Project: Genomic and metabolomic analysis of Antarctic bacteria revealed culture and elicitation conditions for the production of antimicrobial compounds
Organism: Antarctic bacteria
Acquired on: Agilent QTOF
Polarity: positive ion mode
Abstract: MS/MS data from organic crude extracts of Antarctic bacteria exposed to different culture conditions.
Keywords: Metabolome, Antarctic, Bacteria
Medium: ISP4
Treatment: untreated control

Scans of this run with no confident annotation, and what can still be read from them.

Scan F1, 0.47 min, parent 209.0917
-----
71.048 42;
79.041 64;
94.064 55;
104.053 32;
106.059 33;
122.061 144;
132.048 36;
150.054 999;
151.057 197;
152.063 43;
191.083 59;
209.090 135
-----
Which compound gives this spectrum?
Composition C10H13N2O3+; not identified further. A better scan would help confirm this. Estimated probability 0.96.
Fragment ions: 209.090 C10H13N2O3+ (precursor); 150.054 C8H8NO2+; 122.061 C7H8NO+; 94.064 C6H8N+; 71.048 C4H7O+

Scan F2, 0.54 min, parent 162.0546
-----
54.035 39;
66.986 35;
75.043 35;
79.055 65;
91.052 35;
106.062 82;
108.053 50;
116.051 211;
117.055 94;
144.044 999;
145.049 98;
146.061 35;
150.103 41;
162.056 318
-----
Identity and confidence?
Candidate ion formulas, none certain: C9H8NO2+ (score 0.95, explains 45%). Top candidate: [M+H]+ of C9H7NO2. Under C9H8NO2+: main product ions: 144.044 C9H6NO+, 79.055 C6H7+. Neutral losses: H2O to 144.044.

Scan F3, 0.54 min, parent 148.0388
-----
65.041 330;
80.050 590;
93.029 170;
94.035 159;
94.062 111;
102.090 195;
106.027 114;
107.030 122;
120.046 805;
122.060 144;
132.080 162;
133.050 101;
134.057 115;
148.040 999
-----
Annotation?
Composition C8H6NO2+; not identified further.

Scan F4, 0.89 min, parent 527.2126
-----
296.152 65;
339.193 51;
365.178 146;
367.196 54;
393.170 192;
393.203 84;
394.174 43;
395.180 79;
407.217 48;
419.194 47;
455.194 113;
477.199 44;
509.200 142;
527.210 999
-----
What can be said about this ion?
Candidate ion formulas, none certain: C26H31N4O8+ (score 0.22, explains 100%). Neutral losses: H2O to 509.200.

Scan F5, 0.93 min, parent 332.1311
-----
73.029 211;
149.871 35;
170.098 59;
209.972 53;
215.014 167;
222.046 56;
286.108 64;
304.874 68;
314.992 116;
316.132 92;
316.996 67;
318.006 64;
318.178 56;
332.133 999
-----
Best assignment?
Best ion formula, uncertain: C13H19N5NaO4+. Another ion of the same compound would help confirm this.

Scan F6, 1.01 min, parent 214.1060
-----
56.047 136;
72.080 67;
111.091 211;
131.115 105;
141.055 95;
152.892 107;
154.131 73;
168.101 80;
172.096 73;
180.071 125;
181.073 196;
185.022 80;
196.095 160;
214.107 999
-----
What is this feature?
Neutral losses: H2O to 196.095, C2H2O to 172.096, CH2O2 to 168.101. Small ions: 72.080 C4H10N+.

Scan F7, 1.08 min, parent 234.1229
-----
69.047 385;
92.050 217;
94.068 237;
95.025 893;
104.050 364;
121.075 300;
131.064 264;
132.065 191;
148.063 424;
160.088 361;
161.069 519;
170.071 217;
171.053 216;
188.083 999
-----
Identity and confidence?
Small ions: 92.050 C6H6N+.

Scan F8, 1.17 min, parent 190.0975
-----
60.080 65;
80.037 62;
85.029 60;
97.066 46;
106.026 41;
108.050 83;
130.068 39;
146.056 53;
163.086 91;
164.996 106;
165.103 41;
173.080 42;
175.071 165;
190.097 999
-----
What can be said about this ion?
Neutral losses: HCN to 163.086. Small ions: 97.066 C6H9O+, 60.080 C3H10N+.
